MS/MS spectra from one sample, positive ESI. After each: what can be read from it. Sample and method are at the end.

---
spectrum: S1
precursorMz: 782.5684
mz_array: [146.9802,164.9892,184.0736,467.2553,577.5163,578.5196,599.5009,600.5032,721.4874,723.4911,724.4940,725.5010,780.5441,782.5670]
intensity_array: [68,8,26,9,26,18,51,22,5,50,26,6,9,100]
ann: [null,null,null,"C23H41NaO6P+","C35H70NaO4+",null,"C37H68NaO4+ loss of C5H14NO4P",null,null,null,null,null,null,"precursor"]
Result: The ion is C42H82NNaO8P+. RT = 12.1 min

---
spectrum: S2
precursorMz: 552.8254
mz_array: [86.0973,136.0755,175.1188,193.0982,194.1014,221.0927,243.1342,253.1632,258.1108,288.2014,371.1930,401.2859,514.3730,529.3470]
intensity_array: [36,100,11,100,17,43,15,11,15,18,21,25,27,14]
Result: Small ions: 136.0755 C8H10NO+. RT = 4.8 min

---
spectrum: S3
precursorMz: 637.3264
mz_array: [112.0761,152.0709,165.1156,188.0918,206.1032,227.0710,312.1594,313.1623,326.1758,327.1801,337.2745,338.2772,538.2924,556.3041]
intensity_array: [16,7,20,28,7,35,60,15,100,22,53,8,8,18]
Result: Small ions: 152.0709 C8H10NO2+, 112.0761 C6H10NO+. RT = 6.6 min

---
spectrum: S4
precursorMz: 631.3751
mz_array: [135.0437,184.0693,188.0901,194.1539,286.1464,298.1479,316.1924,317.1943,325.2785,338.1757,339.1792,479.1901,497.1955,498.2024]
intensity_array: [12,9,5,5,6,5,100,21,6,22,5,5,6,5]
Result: The ion is C38H51N2O6+. RT = 6.7 min

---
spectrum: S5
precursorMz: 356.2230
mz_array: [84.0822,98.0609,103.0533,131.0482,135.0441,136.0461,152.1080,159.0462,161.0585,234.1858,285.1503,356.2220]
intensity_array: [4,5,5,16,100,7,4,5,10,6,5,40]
ann: [null,"C5H8NO+",null,null,"C8H7O2+",null,"C9H14NO+",null,null,"C15H24NO+ loss of C7H6O2",null,"precursor"]
Result: The ion is C22H30NO3+. This scan alone may not settle the call. RT = 7.5 min

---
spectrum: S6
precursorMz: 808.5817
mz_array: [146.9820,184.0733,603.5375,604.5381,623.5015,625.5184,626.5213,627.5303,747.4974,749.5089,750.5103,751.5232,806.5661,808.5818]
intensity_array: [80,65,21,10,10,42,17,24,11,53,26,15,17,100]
ann: ["C2H5NaO4P+",null,null,null,null,null,null,null,null,"C41H75NaO8P+ loss of C3H9N",null,"C41H77NaO8P+ loss of C3H7N",null,"precursor"]
Result: A weak lead: PC 36:2, C44H84NO8P, [M+Na]+. Another ion of the same compound would help confirm this. RT = 8.9 min

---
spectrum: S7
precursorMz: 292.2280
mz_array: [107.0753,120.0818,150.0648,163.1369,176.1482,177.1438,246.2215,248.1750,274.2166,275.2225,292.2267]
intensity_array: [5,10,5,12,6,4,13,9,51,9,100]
ann: [null,"C8H10N+ loss of C10H20O2",null,null,null,null,"C17H28N+ loss of CH2O2",null,"C18H28NO+ loss of H2O",null,"precursor"]
Result: Ion C18H30NO2+, likely [M+H]+ of C18H29NO2; structure open. This scan alone may not settle the call. RT = 4.8 min

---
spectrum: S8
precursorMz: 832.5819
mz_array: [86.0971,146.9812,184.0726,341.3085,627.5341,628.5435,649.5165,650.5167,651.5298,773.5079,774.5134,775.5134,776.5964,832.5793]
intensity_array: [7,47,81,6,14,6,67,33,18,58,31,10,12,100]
ann: ["C5H12N+","C2H5NaO4P+",null,null,null,null,null,null,null,"C43H75NaO8P+ loss of C3H9N",null,null,null,"precursor"]
Result: Ion formula probably C46H84NNaO8P+. RT = 10.2 min

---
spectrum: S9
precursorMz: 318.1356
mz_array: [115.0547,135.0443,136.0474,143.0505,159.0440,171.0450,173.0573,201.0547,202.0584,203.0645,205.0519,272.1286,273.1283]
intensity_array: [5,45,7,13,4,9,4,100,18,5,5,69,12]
ann: ["C9H7+","C8H7O2+ loss of C9H13NO3",null,null,"C10H7O2+ loss of C7H13NO3","C11H7O2+ loss of C6H13NO3",null,"C12H9O3+ loss of C5H11NO2",null,null,null,"C16H18NO3+ loss of CH2O2",null]
Result: [M+H]+ of C17H19NO5, probably CC(C)C(NC(=O)C=CC=Cc1ccc2c(c1)OCO2)C(=O)O. RT = 5.6 min.
Possible structures for C17H19NO5 [M+H]+ (probability): 73% CC(C)C(NC(=O)C=CC=Cc1ccc2c(c1)OCO2)C(=O)O; 27% other

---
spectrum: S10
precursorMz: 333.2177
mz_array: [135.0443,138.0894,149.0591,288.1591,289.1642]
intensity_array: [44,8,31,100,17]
ann: ["C8H7O2+ loss of C11H22N2O",null,"C9H9O2+ loss of C10H20N2O","C17H22NO3+ loss of C2H7N",null]
Result: Ion formula probably C19H29N2O3+. RT = 6.0 min

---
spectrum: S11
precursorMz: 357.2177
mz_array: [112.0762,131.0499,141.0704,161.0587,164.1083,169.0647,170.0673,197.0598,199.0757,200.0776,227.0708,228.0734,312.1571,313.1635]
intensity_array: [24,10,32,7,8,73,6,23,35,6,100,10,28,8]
ann: ["C6H10NO+","C9H7O+","C11H9+",null,null,"C12H9O+ loss of C9H20N2O2",null,"C13H9O2+ loss of C8H20N2O","C13H11O2+ loss of C8H18N2O",null,"C14H11O3+ loss of C7H18N2",null,null,null]
Result: Ion C21H29N2O3+, likely [M+H]+ of C21H28N2O3; structure open. RT = 6.6 min

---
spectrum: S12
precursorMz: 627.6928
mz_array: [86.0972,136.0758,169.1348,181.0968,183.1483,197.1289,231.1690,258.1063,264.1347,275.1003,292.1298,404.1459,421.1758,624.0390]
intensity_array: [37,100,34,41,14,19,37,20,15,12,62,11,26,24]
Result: Small ions: 136.0758 C8H10NO+. RT = 4.9 min

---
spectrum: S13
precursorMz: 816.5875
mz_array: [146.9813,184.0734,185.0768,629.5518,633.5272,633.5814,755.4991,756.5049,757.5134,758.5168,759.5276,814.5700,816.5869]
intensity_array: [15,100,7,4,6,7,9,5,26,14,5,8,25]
ann: ["C2H5NaO4P+",null,null,"C41H73O4+ loss of C5H11NNaO3P","C43H69O3+ loss of C3H15NNaO4P",null,null,null,"C43H75NaO7P+ loss of C3H9N",null,null,null,"precursor"]
Result: Ion formula probably C46H84NNaO7P+. RT = 9.5 min

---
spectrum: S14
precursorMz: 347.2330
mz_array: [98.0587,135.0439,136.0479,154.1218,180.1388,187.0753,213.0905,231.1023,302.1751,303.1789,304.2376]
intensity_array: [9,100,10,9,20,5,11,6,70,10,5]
ann: [null,"C8H7O2+",null,null,"C11H18NO+ loss of C9H13NO2","C12H11O2+ loss of C8H20N2O",null,"C14H15O3+ loss of C6H16N2","C18H24NO3+ loss of C2H7N",null,null]
Result: Ion C20H31N2O3+, likely [M+H]+ of C20H30N2O3; structure open. RT = 6.2 min

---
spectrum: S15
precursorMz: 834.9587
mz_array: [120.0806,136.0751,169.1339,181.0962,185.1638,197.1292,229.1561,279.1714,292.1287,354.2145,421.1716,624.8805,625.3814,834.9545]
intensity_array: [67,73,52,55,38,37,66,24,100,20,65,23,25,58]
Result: Small ions: 169.1339 C9H17N2O+, 120.0806 C8H10N+. RT = 4.6 min

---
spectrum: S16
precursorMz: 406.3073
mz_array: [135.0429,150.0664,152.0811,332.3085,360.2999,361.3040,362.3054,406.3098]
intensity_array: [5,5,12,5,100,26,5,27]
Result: Ion C23H40N3O3+, likely [M+H]+ of C23H39N3O3; structure open. RT = 7.7 min

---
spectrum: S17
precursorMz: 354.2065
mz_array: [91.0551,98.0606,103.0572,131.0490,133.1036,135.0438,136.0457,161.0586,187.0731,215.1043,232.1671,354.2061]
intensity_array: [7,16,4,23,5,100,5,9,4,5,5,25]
ann: ["C7H7+","C5H8NO+",null,"C9H7O+",null,"C8H7O2+",null,null,null,null,null,"precursor"]
Result: The ion is C22H28NO3+. This scan alone may not settle the call. RT = 7.3 min

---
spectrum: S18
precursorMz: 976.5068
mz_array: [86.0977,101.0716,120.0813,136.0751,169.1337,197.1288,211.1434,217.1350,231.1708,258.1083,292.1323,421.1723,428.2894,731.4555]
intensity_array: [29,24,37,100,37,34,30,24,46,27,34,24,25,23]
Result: Small ions: 169.1337 C9H17N2O+, 120.0813 C8H10N+, 101.0716 C4H9N2O+. RT = 5.2 min

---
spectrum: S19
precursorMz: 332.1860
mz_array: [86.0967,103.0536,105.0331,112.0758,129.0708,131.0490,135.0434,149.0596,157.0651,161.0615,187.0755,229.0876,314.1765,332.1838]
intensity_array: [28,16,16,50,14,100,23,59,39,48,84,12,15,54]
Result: Formula candidates: C19H26NO4+, score 0.93. If C19H26NO4+: fragments: 314.1765 C19H24NO3+, 187.0755 C12H11O2+, 157.0651 C11H9O+, 149.0596 C9H9O2+, 135.0434 C8H7O2+, 131.0490 C9H7O+, 129.0708 C10H9+, 112.0758 C6H10NO+, 105.0331 C7H5O+, 103.0536 C8H7+, 86.0967 C5H12N+. RT = 5.8 min

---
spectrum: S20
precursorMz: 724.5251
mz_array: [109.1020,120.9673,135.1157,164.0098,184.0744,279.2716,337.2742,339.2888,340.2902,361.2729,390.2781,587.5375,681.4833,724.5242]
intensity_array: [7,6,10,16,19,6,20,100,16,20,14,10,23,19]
ann: ["C8H13+",null,null,null,null,null,"C21H37O3+","C21H39O3+",null,null,null,"C37H72NaO3+ loss of C2H4NO4P","C37H71NaO7P+ loss of C2H5N","precursor"]
Result: Ion formula probably C39H76NNaO7P+. RT = 9.5 min

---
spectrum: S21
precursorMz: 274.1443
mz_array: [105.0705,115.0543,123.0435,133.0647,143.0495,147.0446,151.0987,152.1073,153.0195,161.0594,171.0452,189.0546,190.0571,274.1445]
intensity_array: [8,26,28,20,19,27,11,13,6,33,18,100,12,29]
ann: ["C8H9+ loss of C8H11NO3","C9H7+ loss of C7H13NO3","C7H7O2+ loss of C9H13NO","C9H9O+ loss of C7H11NO2","C10H7O+ loss of C6H13NO2","C9H7O2+ loss of C7H13NO","C9H13NO+•","C9H14NO+ loss of C7H6O2",null,"C10H9O2+ loss of C6H11NO",null,"C11H9O3+ loss of C5H11N",null,"precursor"]
Result: Tentatively O=C(C=CC=Cc1ccc(O)c(O)c1)N1CCCCC1 (C16H19NO3, [M+H]+). RT = 4.8 min.
Possible structures for C16H19NO3 [M+H]+ (probability): 65% O=C(C=CC=Cc1ccc(O)c(O)c1)N1CCCCC1; 3% O=C(C=CC=Cc1cccc(O)c1O)N1CCCCC1 (in silico); 32% other

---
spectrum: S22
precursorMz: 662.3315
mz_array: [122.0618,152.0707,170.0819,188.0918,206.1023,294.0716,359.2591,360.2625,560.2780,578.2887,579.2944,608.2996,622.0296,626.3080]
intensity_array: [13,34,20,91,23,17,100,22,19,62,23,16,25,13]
ann: [null,"C8H10NO2+","C8H12NO3+","C8H14NO4+","C8H16NO5+",null,"C23H35O3+",null,"C30H43NO7P+ loss of CH10O5","C30H45NO8P+ loss of CH8O4",null,"C31H47NO9P+ loss of 3 H2O",null,"C31H49NO10P+ loss of 2 H2O"]
Result: Ion formula probably C31H53NO12P+. RT = 6.4 min.
Possible structures for C31H52NO12P [M+H]+ (probability): 11% CCC=CCC=CCC=CCC=CCC=CCCCC(=O)OCC(O)COP(=O)(O)OCCNCC1(O)OCC(O)C(O)C1O (in silico); 5% CCC=CCC=CCC=CCC=CCC=CCCCC(=O)OC(CO)COP(=O)(O)OCCNCC1(O)OCC(O)C(O)C1O (in silico); 84% other

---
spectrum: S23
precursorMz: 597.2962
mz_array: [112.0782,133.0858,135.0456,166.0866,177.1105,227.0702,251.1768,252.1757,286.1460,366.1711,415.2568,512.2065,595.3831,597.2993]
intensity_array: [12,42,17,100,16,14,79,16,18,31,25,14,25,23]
ann: [null,null,null,"C9H12NO2+",null,"C14H11O3+",null,"C18H22N+","C20H18N2+•","C22H24NO4+",null,"C31H30NO6+ loss of C5H11N",null,"precursor"]
Result: Ion C36H41N2O6+, likely [M+H]+ of C36H40N2O6; structure open. RT = 7.7 min.
Possible structures for C36H40N2O6 [M+H]+ (probability): 30% O=C(C1C(C=CC=Cc2ccc3c(c2)OCO3)C(C=Cc2ccc3c(c2)OCO3)C1C(=O)N1CCCCC1)N1CCCCC1; 70% other

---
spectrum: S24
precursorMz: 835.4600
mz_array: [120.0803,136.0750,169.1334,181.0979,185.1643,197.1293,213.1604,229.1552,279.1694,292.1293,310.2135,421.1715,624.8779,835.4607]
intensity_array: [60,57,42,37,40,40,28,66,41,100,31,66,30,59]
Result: Small ions: 169.1334 C9H17N2O+, 120.0803 C8H10N+. RT = 4.6 min

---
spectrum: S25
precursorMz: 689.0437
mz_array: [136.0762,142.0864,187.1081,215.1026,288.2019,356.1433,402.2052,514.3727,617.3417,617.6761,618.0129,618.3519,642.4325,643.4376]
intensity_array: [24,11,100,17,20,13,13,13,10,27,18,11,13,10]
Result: Small ions: 142.0864 C7H12NO2+, 136.0762 C8H10NO+. RT = 5.3 min

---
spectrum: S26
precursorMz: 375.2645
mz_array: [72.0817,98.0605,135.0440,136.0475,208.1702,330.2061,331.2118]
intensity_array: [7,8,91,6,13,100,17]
ann: ["C4H10N+","C5H8NO+","C8H7O2+",null,"C13H22NO+ loss of C9H13NO2","C20H28NO3+ loss of C2H7N",null]
Result: Ion C22H35N2O3+, likely [M+H]+ of C22H34N2O3; structure open. RT = 7.0 min

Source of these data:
Source given for the study: food metagenome
Instrument: maXis
Method: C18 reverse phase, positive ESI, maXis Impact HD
Extract: ethanol-water
Material: food
Project: GFOP - Food - Plate1-26;28
MassIVE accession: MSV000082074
